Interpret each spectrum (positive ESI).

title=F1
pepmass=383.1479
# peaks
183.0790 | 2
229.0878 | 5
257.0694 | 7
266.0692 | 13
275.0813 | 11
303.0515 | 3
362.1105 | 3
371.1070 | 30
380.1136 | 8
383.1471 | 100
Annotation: Best ion formula, uncertain: C20H24NaO6+. This scan alone may not settle the call. Retention 332 s.

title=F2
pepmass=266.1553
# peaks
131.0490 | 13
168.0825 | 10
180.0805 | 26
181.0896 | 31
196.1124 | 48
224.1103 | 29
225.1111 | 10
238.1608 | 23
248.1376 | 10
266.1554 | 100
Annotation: C18H20NO+; most likely C18H19NO as [M+H]+. No structure assigned. This scan alone may not settle the call. Retention 351 s.
Structure candidates for C18H19NO [M+H]+, most likely first: 18% N-methyl-3-phenyl-N-(2-phenylethyl)prop-2-enamide, CN(CCc1ccccc1)C(=O)C=Cc1ccccc1 | 82% not listed
Assigned peaks: 131.0490 C9H7O+ | 180.0805 C13H10N+ loss of C5H10O | 196.1124 C14H14N+ loss of C4H6O | 238.1608 C17H20N+ loss of CO | 266.1554 precursor

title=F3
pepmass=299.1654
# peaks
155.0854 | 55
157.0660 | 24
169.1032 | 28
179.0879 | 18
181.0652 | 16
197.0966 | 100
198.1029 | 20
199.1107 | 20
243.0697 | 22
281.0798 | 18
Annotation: Best ion formula, uncertain: C19H23O3+. Retention 344 s.
Assigned peaks: 155.0854 C12H11+ | 157.0660 C11H9O+ | 181.0652 C13H9O+ | 197.0966 C14H13O+ | 199.1107 C14H15O+

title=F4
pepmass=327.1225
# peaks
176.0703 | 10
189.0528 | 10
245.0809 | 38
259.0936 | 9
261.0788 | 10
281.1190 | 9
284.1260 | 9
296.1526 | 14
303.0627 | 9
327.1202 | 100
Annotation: Best ion formula, uncertain: C19H19O5+. Retention 360 s.

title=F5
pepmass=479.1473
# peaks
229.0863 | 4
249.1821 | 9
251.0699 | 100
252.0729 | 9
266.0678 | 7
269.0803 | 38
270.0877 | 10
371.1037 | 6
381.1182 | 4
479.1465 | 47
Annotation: Composition C28H24NaO6+; not identified further. This scan alone may not settle the call. Retention 358 s.
Assigned peaks: 229.0863 C14H13O3+ | 251.0699 C16H11O3+ | 479.1465 precursor

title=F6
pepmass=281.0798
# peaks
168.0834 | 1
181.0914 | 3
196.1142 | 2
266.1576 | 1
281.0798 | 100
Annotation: Best ion formula, uncertain: C15H14NaO4+. This scan alone may not settle the call. Retention 347 s.

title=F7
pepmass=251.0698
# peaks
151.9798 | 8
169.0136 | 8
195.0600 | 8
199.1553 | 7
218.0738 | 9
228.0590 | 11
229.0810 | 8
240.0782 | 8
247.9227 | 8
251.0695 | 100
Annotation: Best ion formula, uncertain: C14H12NaO3+. Another ion of the same compound would help confirm this. Retention 358 s.

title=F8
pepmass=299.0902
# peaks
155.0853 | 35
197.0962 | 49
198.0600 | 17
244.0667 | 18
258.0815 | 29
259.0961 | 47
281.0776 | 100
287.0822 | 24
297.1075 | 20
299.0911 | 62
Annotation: Best ion formula, uncertain: C15H16NaO5+. This scan alone may not settle the call. Retention 346 s.
Structure candidates for C15H16O5 [M+Na]+, most likely first: 18% Lactucin, C=C1C(=O)OC2C3C(CO)=CC(=O)C3=C(C)CC(O)C12 | 82% not listed
Assigned peaks: 155.0853 C12H11+ | 197.0962 C14H13O+ | 259.0961 C15H15O4+ loss of HNaO | 281.0776 C15H14NaO4+ loss of H2O | 299.0911 precursor

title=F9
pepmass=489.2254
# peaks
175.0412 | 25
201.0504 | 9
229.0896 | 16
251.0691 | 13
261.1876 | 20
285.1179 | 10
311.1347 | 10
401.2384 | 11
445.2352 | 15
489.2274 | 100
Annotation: Composition C28H34NaO6+; not identified further. This scan alone may not settle the call. Retention 340 s.

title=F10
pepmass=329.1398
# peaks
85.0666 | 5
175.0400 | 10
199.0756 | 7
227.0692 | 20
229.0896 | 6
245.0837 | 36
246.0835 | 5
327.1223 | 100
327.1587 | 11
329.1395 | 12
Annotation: C19H21O5+; most likely C19H20O5 as [M+H]+. No structure assigned. Retention 358 s.

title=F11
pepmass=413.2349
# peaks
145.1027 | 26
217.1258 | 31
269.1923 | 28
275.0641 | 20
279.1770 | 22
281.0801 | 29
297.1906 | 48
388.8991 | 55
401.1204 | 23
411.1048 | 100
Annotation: Composition C25H33O5+; not identified further. This scan alone may not settle the call. Some main peaks are unassigned, so the spectrum may be mixed. Retention 358 s.

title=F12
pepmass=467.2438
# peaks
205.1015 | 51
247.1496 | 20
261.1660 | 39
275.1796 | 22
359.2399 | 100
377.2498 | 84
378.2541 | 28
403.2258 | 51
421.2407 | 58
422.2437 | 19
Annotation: Best ion formula, uncertain: C28H35O6+. Retention 340 s.
Assigned peaks: 205.1015 C16H13+ | 247.1496 C19H19+ | 275.1796 C21H23+ | 377.2498 C26H33O2+ loss of C2H2O4 | 403.2258 C27H31O3+ loss of CH2O2 + H2O

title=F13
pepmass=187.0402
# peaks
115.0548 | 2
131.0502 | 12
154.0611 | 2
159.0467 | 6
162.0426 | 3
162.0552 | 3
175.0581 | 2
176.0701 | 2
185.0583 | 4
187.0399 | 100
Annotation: Composition C11H7O3+; not identified further. This scan alone may not settle the call. Retention 329 s.

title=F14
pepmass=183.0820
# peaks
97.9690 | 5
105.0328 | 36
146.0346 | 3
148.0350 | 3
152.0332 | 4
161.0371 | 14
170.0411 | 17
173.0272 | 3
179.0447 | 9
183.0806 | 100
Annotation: Composition C13H11O+; not identified further. This scan alone may not settle the call. Retention 338 s.

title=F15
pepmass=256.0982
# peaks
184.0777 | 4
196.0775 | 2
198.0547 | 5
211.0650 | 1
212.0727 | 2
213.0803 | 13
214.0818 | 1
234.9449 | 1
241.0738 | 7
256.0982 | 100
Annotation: Composition C15H14NO3+; not identified further. This scan alone may not settle the call. Retention 336 s.

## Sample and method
Species: Citrus sinensis
Acquired on: maXis 4G
Preparation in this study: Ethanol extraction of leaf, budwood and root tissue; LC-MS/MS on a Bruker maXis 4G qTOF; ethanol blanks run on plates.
Sample: extract: ethanol; strain: Hamlin scion; genotype: rootstock Swingle; disease rating: 1; material: Roots; setting: orchard grove; health: Survivor
Study: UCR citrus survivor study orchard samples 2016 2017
Keywords: citrus, HLB, greening, leaf, orange, orchard
